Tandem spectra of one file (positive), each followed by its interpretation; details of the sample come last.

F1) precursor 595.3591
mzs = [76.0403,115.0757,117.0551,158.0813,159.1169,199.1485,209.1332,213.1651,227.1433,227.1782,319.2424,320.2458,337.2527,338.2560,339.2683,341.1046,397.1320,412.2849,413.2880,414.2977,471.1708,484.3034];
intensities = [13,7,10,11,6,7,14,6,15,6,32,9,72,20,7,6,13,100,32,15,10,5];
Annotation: Small ions: 159.1169 C12H15+, 117.0551 C5H9O3+, 115.0757 C6H11O2+, 76.0403 C2H6NO2+. Formula candidates: C31H51N2O9+ (score 0.26, explains 86%). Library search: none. tR 9.6 min.

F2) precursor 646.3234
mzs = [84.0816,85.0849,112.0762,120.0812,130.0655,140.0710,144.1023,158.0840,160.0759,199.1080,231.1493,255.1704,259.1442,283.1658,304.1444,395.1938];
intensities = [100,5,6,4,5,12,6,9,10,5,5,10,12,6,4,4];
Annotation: Likely formula C35H43N5O7 ([M+H]+, ion C35H44N5O7+). Class: Carboxylic acids and derivatives. tR 9.7 min.
Assigned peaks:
- 84.0816: C5H10N+
- 112.0762: C6H10NO+
- 120.0812: C8H10N+
- 130.0655: C9H8N+
- 140.0710: C7H10NO2+
- 144.1023: C7H14NO2+
- 160.0759: C10H10NO+
- 199.1080: C9H15N2O3+
- 231.1493: C14H19N2O+
- 255.1704: C13H23N2O3+
- 259.1442: C15H19N2O2+
- 283.1658: C14H23N2O4+
- 304.1444: C19H18N3O+
- 395.1938: C18H27N4O6+
Possible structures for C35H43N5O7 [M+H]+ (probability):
- apicidin F, COn1cc(CC2N=C(O)C(CCCCCC(=O)O)N=C(O)C3CCCCN3C(=O)C(Cc3ccccc3)N=C2O)c2ccccc21 (0.14)
- none of these (0.86)

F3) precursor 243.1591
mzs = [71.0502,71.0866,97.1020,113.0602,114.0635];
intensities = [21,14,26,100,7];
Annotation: Likely formula C13H22O4 ([M+H]+, ion C13H23O4+). tR 9.8 min.
Assigned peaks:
- 71.0502: C4H7O+
- 71.0866: C5H11+
- 97.1020: C7H13+
- 113.0602: C6H9O2+

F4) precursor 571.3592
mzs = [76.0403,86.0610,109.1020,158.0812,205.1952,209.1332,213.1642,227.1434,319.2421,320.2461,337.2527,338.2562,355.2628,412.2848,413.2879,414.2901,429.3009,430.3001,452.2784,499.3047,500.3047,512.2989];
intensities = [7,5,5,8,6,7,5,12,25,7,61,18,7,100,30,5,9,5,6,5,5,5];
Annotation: Ion formula probably C29H51N2O9+. tR 9.6 min.

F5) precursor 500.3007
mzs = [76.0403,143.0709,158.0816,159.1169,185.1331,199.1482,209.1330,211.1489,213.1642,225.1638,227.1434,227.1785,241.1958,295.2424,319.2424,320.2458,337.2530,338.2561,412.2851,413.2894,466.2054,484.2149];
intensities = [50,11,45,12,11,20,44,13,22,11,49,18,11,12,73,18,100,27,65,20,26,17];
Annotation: Formula candidates: C29H42NO6+ (score 0.71, explains 84%). If C29H42NO6+: main product ions: 412.2851 C26H38NO3+, 337.2530 C24H33O+, 319.2424 C24H31+, 295.2424 C22H31+, 241.1958 C18H25+, 227.1434 C16H19O+, 225.1638 C17H21+, 213.1642 C16H21+, 211.1489 C16H19+, 209.1330 C16H17+, 199.1482 C15H19+, 185.1331 C14H17+, 159.1169 C12H15+, 158.0816 C7H12NO3+, 76.0403 C2H6NO2+. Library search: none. tR 9.8 min.

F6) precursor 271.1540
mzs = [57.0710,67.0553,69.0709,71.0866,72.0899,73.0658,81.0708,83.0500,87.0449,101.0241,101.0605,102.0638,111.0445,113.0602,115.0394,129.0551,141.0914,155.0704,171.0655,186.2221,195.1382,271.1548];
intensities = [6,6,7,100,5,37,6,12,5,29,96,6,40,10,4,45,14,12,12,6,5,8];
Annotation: Ion formula probably C14H23O5+. tR 9.7 min.
Assigned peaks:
- 57.0710: C4H9+
- 67.0553: C5H7+
- 69.0709: C5H9+
- 71.0866: C5H11+
- 73.0658: C4H9O+
- 81.0708: C6H9+
- 83.0500: C5H7O+
- 87.0449: C4H7O2+
- 101.0241: C4H5O3+
- 101.0605: C5H9O2+
- 111.0445: C6H7O2+
- 113.0602: C6H9O2+
- 115.0394: C5H7O3+
- 129.0551: C6H9O3+
- 141.0914: C8H13O2+
- 155.0704: C8H11O3+
- 171.0655: C8H11O4+
- 195.1382: C12H19O2+ loss of C2H4O3
- 271.1548: C14H23O5+ (precursor)

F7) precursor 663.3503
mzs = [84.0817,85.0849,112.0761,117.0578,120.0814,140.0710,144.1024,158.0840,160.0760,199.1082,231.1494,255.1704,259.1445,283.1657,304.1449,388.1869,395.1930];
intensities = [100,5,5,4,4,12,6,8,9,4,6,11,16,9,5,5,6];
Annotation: Ion formula probably C35H47N6O7+. tR 9.7 min.
Assigned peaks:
- 84.0817: C5H10N+
- 112.0761: C6H10NO+
- 120.0814: C8H10N+
- 140.0710: C7H10NO2+
- 144.1024: C7H14NO2+
- 160.0760: C10H10NO+
- 199.1082: C9H15N2O3+
- 231.1494: C14H19N2O+
- 255.1704: C13H23N2O3+
- 259.1445: C15H19N2O2+
- 283.1657: C14H23N2O4+
- 304.1449: C19H18N3O+
- 388.1869: C20H26N3O5+
- 395.1930: C18H27N4O6+

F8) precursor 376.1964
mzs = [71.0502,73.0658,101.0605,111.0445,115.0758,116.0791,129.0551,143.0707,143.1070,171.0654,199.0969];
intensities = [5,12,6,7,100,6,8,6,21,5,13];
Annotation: Ion formula probably C17H30NO8+. tR 9.8 min.
Assigned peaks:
- 71.0502: C4H7O+
- 73.0658: C4H9O+
- 101.0605: C5H9O2+
- 111.0445: C6H7O2+
- 115.0758: C6H11O2+
- 129.0551: C6H9O3+
- 143.1070: C8H15O2+
- 171.0654: C8H11O4+
- 199.0969: C10H15O4+

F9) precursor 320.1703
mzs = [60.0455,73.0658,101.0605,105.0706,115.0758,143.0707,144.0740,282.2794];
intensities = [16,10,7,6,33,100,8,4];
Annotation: Likely formula C14H22O7 ([M+NH4]+, ion C14H26NO7+). tR 9.6 min.
Assigned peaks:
- 73.0658: C4H9O+
- 101.0605: C5H9O2+
- 105.0706: C8H9+
- 115.0758: C6H11O2+

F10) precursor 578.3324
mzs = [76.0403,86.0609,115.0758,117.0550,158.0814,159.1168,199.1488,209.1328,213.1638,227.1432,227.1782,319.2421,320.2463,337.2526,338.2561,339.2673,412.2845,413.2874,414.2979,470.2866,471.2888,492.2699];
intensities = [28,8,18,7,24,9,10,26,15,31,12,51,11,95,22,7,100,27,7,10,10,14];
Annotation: Small ions: 159.1168 C12H15+, 117.0550 C5H9O3+, 115.0758 C6H11O2+, 86.0609 C4H8NO+, 76.0403 C2H6NO2+. No formula scored well. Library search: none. tR 9.8 min.

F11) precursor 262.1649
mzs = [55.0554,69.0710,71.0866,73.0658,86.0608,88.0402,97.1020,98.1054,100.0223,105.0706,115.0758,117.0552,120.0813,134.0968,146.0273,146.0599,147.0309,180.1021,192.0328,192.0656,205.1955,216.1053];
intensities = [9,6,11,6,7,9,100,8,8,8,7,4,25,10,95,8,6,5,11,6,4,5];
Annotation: Small ions: 115.0758 C6H11O2+, 105.0706 C8H9+, 97.1020 C7H13+, 88.0402 C3H6NO2+, 86.0608 C4H8NO+. No formula scored well. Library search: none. tR 9.6 min.

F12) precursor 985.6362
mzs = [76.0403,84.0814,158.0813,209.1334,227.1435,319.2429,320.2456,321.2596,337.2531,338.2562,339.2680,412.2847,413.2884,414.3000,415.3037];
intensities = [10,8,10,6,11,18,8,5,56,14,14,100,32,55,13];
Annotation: Small ions: 84.0814 C5H10N+, 76.0403 C2H6NO2+. No formula scored well. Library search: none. tR 9.7 min.

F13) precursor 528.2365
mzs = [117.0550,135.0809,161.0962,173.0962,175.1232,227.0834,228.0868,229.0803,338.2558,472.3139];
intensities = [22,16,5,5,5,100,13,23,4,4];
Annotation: Ion formula probably C26H39ClNO8+. Class: Benzene and substituted derivatives. tR 9.7 min.
Assigned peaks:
- 117.0550: C5H9O3+
- 135.0809: C9H11O+
- 161.0962: C11H13O+
- 173.0962: C12H13O+
- 227.0834: C12H16ClO2+

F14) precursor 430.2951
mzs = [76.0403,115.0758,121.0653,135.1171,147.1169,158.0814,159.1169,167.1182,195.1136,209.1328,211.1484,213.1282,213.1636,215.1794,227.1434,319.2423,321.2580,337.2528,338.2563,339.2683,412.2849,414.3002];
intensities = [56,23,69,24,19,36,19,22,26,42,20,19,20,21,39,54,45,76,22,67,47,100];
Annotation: Ion formula C26H40NO4+; adduct and structure open. Class: Steroids and steroid derivatives. tR 9.7 min.
Assigned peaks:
- 76.0403: C2H6NO2+
- 115.0758: C6H11O2+
- 121.0653: C8H9O+
- 135.1171: C10H15+
- 147.1169: C11H15+
- 158.0814: C7H12NO3+
- 159.1169: C12H15+
- 209.1328: C16H17+
- 211.1484: C16H19+
- 213.1282: C15H17O+
- 213.1636: C16H21+
- 215.1794: C16H23+
- 227.1434: C16H19O+
- 319.2423: C24H31+
- 321.2580: C24H33+
- 337.2528: C24H33O+ loss of C2H7NO3
- 339.2683: C24H35O+ loss of C2H5NO3
- 412.2849: C26H38NO3+ loss of H2O

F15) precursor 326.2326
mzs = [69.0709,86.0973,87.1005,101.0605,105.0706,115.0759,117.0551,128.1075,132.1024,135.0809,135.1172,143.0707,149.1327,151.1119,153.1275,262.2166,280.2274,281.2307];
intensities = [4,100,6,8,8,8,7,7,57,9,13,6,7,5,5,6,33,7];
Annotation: [M+H]+ of C18H31NO4; a weak lead is N-<9,10-dihydrojasmonoyl>-(S)-isoleucine, CCCCCC1C(=O)CCC1CC(=O)NC(C(=O)O)C(C)CC or something close to it. Class: Carboxylic acids and derivatives. tR 9.7 min.
Assigned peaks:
- 69.0709: C5H9+
- 86.0973: C5H12N+
- 101.0605: C5H9O2+
- 105.0706: C8H9+
- 115.0759: C6H11O2+
- 117.0551: C5H9O3+
- 128.1075: C7H14NO+
- 132.1024: C6H14NO2+
- 135.0809: C9H11O+
- 135.1172: C10H15+
- 149.1327: C11H17+
- 151.1119: C10H15O+
- 153.1275: C10H17O+
- 262.2166: C17H28NO+ loss of CH2O2 + H2O
- 280.2274: C17H30NO2+ loss of CH2O2
Possible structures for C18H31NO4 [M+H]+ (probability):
- N-<9,10-dihydrojasmonoyl>-(S)-isoleucine, CCCCCC1C(=O)CCC1CC(=O)NC(C(=O)O)C(C)CC (0.70)
- none of these (0.30)

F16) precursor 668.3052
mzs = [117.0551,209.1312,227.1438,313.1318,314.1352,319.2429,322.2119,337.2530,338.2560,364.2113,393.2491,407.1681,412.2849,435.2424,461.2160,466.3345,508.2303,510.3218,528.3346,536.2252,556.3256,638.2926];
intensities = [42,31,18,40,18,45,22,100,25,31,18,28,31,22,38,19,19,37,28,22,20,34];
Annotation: Likely formula C35H43N5O7 ([M+Na]+, ion C35H43N5NaO7+). Class: Carboxylic acids and derivatives. Another ion of the same compound would help confirm this. tR 9.7 min.
Assigned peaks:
- 117.0551: C5H9O3+
- 227.1438: C16H19O+
- 319.2429: C24H31+
- 337.2530: C24H33O+
- 461.2160: C24H30N4NaO4+
- 536.2252: C26H33N4NaO7+•

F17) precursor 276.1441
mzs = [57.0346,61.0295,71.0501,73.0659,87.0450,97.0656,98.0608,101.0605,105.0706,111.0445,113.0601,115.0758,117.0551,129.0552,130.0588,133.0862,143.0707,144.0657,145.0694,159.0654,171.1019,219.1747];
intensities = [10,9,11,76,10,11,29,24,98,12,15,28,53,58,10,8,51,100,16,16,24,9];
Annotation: Ion formula probably C12H22NO6+. tR 9.7 min.
Assigned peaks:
- 57.0346: C3H5O+
- 61.0295: C2H5O2+
- 71.0501: C4H7O+
- 73.0659: C4H9O+
- 87.0450: C4H7O2+
- 97.0656: C6H9O+
- 101.0605: C5H9O2+
- 105.0706: C8H9+
- 111.0445: C6H7O2+
- 113.0601: C6H9O2+
- 115.0758: C6H11O2+
- 117.0551: C5H9O3+
- 129.0552: C6H9O3+
- 133.0862: C6H13O3+
- 159.0654: C7H11O4+
- 171.1019: C9H15O3+

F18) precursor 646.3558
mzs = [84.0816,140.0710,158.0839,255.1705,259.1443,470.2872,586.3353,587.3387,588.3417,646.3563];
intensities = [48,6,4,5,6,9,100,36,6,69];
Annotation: Likely formula C33H53NO10 ([M+Na]+, ion C33H53NNaO10+). tR 9.8 min.
Assigned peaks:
- 84.0816: C5H10N+
- 140.0710: C7H10NO2+
- 470.2872: C26H41NNaO5+
- 586.3353: C31H49NNaO8+ loss of C2H4O2
- 646.3563: C33H53NNaO10+ (precursor)

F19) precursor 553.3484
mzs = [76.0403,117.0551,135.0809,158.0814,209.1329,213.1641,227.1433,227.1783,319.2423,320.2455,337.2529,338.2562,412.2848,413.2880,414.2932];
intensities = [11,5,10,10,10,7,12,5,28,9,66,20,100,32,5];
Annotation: Ion formula probably C29H49N2O8+. tR 9.6 min.

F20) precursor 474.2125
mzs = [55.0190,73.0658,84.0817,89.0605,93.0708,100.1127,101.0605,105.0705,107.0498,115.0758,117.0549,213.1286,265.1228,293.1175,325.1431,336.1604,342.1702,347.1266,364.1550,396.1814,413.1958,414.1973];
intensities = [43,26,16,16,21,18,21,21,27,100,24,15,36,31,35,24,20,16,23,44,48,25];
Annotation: Ion formula probably C25H32NO8+. tR 9.8 min.
Assigned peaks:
- 73.0658: C4H9O+
- 84.0817: C5H10N+
- 89.0605: C4H9O2+
- 93.0708: C7H9+
- 100.1127: C6H14N+
- 101.0605: C5H9O2+
- 105.0705: C8H9+
- 107.0498: C7H7O+
- 115.0758: C6H11O2+
- 117.0549: C5H9O3+
- 213.1286: C15H17O+
- 265.1228: C18H17O2+
- 293.1175: C19H17O3+
- 325.1431: C20H21O4+
- 336.1604: C21H22NO3+
- 342.1702: C20H24NO4+
- 364.1550: C22H22NO4+
- 396.1814: C23H26NO5+ loss of C2H6O3
- 413.1958: C24H29O6+ loss of CH3NO2

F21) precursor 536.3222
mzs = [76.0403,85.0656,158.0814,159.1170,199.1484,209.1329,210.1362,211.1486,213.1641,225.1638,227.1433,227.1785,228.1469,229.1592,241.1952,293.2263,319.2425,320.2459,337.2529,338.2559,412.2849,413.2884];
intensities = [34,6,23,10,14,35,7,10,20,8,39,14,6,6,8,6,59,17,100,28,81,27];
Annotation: Small ions: 159.1170 C12H15+, 85.0656 C5H9O+. No formula scored well. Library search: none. tR 9.8 min.

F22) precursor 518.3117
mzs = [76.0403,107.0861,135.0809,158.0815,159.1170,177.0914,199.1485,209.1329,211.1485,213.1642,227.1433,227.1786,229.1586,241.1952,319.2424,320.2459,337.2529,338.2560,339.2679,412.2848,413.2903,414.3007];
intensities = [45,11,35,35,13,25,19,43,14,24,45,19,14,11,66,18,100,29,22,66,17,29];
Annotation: Formula candidates: C29H44NO7+ (score 0.78, explains 92%). If C29H44NO7+: main product ions: 414.3007 C26H40NO3+, 412.2848 C26H38NO3+, 339.2679 C24H35O+, 337.2529 C24H33O+, 319.2424 C24H31+, 241.1952 C18H25+, 229.1586 C16H21O+, 227.1433 C16H19O+, 213.1642 C16H21+, 211.1485 C16H19+, 209.1329 C16H17+, 199.1485 C15H19+, 177.0914 C11H13O2+, 159.1170 C12H15+, 158.0815 C7H12NO3+, 135.0809 C9H11O+, 107.0861 C8H11+. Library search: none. tR 9.7 min.

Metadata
Sample origin: Fusarium fujikuroi
Acquired on: Q Exactive
Sample: material: culture extract; medium: high-nitrogen ICI medium (60 mM NH4NO3); treatment: unconditioned medium control
Data set: Fusarium
